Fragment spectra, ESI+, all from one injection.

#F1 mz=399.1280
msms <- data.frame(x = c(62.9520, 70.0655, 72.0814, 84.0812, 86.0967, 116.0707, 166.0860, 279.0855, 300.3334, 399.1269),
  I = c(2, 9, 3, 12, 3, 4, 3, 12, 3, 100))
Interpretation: Tentatively Riboflavin, Cc1cc2nc3c(=O)[nH]c(=O)nc-3n(CC(O)C(O)C(O)CO)c2cc1C (C17H20N4O6, [M+Na]+). Elutes at 150 s.
Candidates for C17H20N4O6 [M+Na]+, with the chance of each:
Riboflavin, Cc1cc2nc3c(=O)[nH]c(=O)nc-3n(CC(O)C(O)C(O)CO)c2cc1C 58%
Cc1cc(CC(O)C(O)C(O)CO)c2nc3[nH]c(=O)[nH]c(=O)c3nc2c1C 7%
Cc1cc2nc3[nH]c(=O)n(CC(O)C(O)C(O)CO)c(=O)c3nc2cc1C 7%
Cc1cc2nc(-c3nnco3)c(=O)n(CC(O)C(O)C(O)CO)c2cc1C 6%
Cc1cc2nc3c(=O)[nH]c(=O)[nH]c3nc2cc1CCC(O)C(O)C(O)CO 4%
other 18%

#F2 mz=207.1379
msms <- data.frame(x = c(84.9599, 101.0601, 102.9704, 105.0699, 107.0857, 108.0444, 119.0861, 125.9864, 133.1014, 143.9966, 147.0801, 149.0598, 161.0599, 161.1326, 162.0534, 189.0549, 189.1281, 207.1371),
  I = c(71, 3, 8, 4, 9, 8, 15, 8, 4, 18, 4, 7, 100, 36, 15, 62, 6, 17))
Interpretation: Mass differences fit CH2O2 to 161.1326. Ion formula C13H19O2+; adduct and structure open. Some main peaks are unassigned, so the spectrum may be mixed. Elutes at 143 s.

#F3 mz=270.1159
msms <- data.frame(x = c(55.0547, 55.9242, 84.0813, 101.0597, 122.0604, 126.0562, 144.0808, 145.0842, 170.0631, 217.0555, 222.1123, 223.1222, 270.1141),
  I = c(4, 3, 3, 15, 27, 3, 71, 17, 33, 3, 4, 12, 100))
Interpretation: Fragments with one fitting formula: 122.0604 C7H8NO+, 55.0547 C4H7+. Ranked ion formulas (unconfirmed): C13H20NO3S+ (score 0.39, explains 74%). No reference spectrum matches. Elutes at 149 s.

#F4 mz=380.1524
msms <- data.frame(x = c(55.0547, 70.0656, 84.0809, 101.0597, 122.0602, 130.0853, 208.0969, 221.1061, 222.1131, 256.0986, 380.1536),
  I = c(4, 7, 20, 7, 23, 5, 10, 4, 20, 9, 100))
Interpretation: Tentative composition C15H26NO10+. This scan alone may not settle the call. Elutes at 145 s.

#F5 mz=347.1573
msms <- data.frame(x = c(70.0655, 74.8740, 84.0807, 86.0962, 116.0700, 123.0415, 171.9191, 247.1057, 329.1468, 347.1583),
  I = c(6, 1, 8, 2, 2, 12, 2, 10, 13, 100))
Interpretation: Mass differences fit H2O to 329.1468. Tentative composition C16H24N2NaO5+. This ion alone may not settle the call. Elutes at 145 s.

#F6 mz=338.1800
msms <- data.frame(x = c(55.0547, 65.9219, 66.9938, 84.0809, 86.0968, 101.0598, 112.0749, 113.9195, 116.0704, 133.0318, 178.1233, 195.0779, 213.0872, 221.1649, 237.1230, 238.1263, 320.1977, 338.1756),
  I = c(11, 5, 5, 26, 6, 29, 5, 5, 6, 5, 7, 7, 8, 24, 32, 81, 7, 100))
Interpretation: Fragments with one fitting formula: 116.0704 C5H10NO2+, 101.0598 C5H9O2+, 86.0968 C5H12N+, 84.0809 C5H10N+, 55.0547 C4H7+. No confident formula. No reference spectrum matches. Elutes at 145 s.

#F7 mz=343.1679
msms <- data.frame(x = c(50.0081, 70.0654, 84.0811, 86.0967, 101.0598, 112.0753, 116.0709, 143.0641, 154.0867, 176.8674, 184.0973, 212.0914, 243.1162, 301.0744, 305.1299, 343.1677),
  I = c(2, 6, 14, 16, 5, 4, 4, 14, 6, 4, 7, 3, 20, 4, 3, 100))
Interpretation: Tentative composition C16H27N2O4S+. This scan alone may not settle the call. Elutes at 144 s.

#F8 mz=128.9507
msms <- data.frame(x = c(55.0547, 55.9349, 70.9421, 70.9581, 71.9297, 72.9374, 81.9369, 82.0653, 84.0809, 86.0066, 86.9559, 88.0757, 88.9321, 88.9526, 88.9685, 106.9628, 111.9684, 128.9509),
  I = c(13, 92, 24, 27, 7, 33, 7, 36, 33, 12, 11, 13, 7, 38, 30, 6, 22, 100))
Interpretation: Likely inorganic or metal-containing ion. Elutes at 149 s.

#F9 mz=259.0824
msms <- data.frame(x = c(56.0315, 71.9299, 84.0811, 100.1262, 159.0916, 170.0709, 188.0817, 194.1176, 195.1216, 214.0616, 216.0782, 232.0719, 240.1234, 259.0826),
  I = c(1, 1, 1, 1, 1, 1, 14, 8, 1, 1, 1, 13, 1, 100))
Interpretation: Mass differences fit HCN to 232.0719. C12H11N4O3+; most likely C12H10N4O3 as [M+H]+. No structure assigned. Class: Pteridines and derivatives. This scan alone may not settle the call. Elutes at 141 s.
Candidates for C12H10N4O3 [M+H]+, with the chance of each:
8-methoxy-7-methyl-1H-benzo[g]pteridine-2,4-dione, COc1cc2nc3[nH]c(=O)[nH]c(=O)c3nc2cc1C 9%
11-hydroxylumichrome, Cc1cc2nc3[nH]c(=O)[nH]c(=O)c3nc2cc1CO 6%
other 85%

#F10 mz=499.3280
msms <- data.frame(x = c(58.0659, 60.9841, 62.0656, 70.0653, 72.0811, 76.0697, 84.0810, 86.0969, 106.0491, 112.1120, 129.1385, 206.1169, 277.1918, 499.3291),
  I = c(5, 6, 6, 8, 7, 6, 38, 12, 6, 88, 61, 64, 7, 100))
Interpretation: Tentatively O=C(CCc1ccccc1O)NCCCNCCCCNCCCNC(=O)CCc1ccccc1O or a related isomer (C28H42N4O4, [M+H]+). Class: Phenols. Elutes at 147 s.
Candidates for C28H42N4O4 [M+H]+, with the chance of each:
O=C(CCc1ccccc1O)NCCCNCCCCNCCCNC(=O)CCc1ccccc1O 17%
NCCCNCCCCN(CCCNC(=O)CCc1ccc(O)cc1)C(=O)CCc1ccc(O)cc1 (in silico) 7%
O=C(CCc1ccc(O)cc1)NCCCNCCCCNCCCNC(=O)CCc1ccc(O)cc1 4%
other 72%

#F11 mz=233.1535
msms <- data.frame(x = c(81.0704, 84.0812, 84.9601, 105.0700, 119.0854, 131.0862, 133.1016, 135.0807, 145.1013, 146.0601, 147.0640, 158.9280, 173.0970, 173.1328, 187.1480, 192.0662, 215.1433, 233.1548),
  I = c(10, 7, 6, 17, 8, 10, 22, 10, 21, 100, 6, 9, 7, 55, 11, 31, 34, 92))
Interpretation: Mass differences fit H2O to 215.1433, CH2O2 to 187.1480, C2H4O2 to 173.1328. Ion formula C15H21O2+; adduct and structure open. Elutes at 142 s.

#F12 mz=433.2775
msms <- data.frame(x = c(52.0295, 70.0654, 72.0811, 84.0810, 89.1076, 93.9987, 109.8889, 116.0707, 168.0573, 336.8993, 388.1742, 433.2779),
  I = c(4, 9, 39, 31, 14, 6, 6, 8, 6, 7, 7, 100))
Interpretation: Fragments with one fitting formula: 116.0707 C5H10NO2+, 89.1076 C4H13N2+, 84.0810 C5H10N+, 72.0811 C4H10N+, 70.0654 C4H8N+. No confident formula. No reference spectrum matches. Elutes at 149 s.

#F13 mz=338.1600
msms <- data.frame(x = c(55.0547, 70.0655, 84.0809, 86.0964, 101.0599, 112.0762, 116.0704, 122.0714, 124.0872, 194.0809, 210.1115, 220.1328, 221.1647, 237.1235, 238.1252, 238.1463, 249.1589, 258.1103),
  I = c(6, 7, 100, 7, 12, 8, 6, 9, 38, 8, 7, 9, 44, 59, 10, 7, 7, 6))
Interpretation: Tentative composition C17H24NO6+. The call may need more than this one scan. Elutes at 149 s.

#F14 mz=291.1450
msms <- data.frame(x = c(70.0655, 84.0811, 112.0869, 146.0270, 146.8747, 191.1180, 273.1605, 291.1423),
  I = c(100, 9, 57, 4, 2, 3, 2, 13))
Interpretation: Fragments with one fitting formula: 112.0869 C5H10N3+, 84.0811 C5H10N+, 70.0655 C4H8N+. Ranked ion formulas (unconfirmed): C14H19N4O3+ (score 0.86, explains 82%). The first would be C14H18N4O3 as [M+H]+. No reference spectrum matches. Elutes at 142 s.

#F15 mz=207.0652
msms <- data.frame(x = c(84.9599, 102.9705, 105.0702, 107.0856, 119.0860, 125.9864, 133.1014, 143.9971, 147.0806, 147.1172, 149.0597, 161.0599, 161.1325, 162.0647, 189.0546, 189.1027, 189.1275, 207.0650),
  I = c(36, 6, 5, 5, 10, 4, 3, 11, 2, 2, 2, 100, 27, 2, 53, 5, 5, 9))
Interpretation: Mass differences fit H2O to 189.0546, CH2O2 to 161.0599. C11H11O4+; most likely C11H10O4 as [M+H]+. No structure assigned. Elutes at 144 s.

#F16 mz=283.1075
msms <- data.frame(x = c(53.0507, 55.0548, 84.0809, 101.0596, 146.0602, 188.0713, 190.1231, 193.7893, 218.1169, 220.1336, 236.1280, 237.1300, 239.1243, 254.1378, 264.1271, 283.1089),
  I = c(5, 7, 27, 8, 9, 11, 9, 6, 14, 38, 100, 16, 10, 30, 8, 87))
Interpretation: Ion formula C16H15N2O3+; adduct and structure open. This scan alone may not settle the call. Elutes at 146 s.

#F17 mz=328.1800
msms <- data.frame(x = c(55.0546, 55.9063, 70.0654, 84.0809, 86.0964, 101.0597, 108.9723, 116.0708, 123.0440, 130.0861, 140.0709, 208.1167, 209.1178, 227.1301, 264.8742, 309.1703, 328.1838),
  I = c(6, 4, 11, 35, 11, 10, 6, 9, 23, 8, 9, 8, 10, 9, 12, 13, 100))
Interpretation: Fragments with one fitting formula: 140.0709 C7H10NO2+, 116.0708 C5H10NO2+, 86.0964 C5H12N+, 84.0809 C5H10N+, 70.0654 C4H8N+, 55.0546 C4H7+. No confident formula. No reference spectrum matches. Elutes at 146 s.

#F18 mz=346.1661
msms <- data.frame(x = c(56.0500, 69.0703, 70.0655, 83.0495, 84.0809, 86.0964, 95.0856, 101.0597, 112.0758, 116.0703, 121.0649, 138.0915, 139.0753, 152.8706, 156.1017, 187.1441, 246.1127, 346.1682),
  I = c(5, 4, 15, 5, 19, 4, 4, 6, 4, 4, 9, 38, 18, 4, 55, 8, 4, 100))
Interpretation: Fragments with one fitting formula: 138.0915 C8H12NO+, 121.0649 C8H9O+, 95.0856 C7H11+, 84.0809 C5H10N+, 83.0495 C5H7O+, 70.0655 C4H8N+, 69.0703 C5H9+, 56.0500 C3H6N+. Ranked ion formulas (unconfirmed): C16H28NO5S+ (score 0.22, explains 89%); C19H24NO5+ (score 0.16, explains 82%). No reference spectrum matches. Elutes at 151 s.

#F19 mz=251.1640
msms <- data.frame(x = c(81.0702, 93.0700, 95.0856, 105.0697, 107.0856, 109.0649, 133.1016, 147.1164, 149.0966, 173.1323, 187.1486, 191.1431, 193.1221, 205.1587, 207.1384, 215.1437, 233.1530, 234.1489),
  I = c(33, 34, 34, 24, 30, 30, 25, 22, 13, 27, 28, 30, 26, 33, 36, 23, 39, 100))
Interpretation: Mass differences fit H2O to 233.1530, CH2O2 to 205.1587, C2H4O2 to 191.1431, CH2O2 + H2O to 187.1486. Fragments with one fitting formula: 173.1323 C13H17+, 133.1016 C10H13+, 109.0649 C7H9O+, 107.0856 C8H11+, 105.0697 C8H9+, 95.0856 C7H11+, 93.0700 C7H9+, 81.0702 C6H9+. No confident formula. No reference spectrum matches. Elutes at 142 s.

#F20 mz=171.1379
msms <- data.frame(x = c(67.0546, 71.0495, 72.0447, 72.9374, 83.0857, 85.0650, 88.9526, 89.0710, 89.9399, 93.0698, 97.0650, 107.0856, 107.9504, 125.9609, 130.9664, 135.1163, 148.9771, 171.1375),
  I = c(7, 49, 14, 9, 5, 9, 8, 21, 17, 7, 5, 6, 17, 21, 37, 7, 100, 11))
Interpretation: Ion formula C10H19O2+; adduct and structure open. Some main peaks are unassigned, so the spectrum may be mixed. Elutes at 141 s.

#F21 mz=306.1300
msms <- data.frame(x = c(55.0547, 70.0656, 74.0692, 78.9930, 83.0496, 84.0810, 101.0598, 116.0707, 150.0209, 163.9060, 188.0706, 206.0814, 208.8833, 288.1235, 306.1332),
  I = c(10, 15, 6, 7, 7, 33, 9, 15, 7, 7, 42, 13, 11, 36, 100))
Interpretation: Fragments with one fitting formula: 116.0707 C5H10NO2+, 101.0598 C5H9O2+, 84.0810 C5H10N+, 83.0496 C5H7O+, 70.0656 C4H8N+, 55.0547 C4H7+. No confident formula. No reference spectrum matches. Elutes at 144 s.

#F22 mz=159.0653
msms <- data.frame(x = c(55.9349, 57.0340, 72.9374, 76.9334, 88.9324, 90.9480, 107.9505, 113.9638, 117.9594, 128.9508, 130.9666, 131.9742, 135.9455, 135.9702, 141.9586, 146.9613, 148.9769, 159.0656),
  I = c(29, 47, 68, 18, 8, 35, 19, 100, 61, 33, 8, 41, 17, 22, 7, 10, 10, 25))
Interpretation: Tentative composition C7H11O4+. This scan alone may not settle the call. Some main peaks are unassigned, so the spectrum may be mixed. Elutes at 151 s.

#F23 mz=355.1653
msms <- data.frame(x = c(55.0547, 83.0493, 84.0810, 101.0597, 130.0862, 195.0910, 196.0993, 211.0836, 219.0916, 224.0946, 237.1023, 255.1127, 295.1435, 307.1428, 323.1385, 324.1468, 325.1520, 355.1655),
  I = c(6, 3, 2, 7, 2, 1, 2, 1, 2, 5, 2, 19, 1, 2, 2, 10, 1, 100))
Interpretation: Tentative composition C20H23N2O4+. This ion alone may not settle the call. Elutes at 143 s.

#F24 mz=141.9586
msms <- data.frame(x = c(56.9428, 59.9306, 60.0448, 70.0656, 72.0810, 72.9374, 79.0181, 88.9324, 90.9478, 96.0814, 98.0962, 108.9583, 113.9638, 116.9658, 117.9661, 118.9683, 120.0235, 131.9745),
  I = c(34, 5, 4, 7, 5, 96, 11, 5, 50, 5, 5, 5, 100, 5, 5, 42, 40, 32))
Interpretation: Likely inorganic or metal-containing ion. Elutes at 144 s.

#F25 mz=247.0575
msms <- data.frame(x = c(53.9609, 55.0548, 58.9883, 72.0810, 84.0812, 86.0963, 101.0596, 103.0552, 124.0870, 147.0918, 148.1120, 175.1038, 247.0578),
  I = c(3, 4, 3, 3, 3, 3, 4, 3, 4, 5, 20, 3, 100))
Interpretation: Fragments with one fitting formula: 124.0870 C6H10N3+, 86.0963 C5H12N+, 72.0810 C4H10N+, 55.0548 C4H7+. No confident formula. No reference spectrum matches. Elutes at 144 s.

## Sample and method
Organism or sample type: Rattus norvegicus
Acquired on: Q Exactive
Preparation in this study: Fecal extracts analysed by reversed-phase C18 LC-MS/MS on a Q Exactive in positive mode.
This injection: material: feces; treatment: control diet
Title: ONR Primary - Rat - fecal
Keywords: ONR, Stool, metabolomics, sleep, GNPS
Accession: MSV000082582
